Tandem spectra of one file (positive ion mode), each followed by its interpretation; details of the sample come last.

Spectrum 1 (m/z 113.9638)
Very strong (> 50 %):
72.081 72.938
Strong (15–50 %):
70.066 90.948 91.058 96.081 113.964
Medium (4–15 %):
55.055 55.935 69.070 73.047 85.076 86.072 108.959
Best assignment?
Probably not a sample metabolite as such: iron adduct ion, FeC2H4NO+. A better scan would help confirm this. (p = 0.95). It comes off at 27 s.

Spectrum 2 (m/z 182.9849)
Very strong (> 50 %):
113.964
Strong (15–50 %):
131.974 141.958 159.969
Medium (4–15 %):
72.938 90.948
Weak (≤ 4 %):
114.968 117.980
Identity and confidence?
Reads as inorganic or metal-containing ion. (p = 0.80). It comes off at 29 s.

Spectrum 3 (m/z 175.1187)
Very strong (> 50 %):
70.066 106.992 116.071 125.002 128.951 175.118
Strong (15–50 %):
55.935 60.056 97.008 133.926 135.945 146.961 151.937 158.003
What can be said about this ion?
The ion is C6H15N4O2+. Some main peaks are unassigned, so the spectrum may be mixed. It comes off at 29 s.

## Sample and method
Organism: Homo sapiens
Instrument: Q Exactive
Material: blood plasma
Data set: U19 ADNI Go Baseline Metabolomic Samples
Tags: plasma
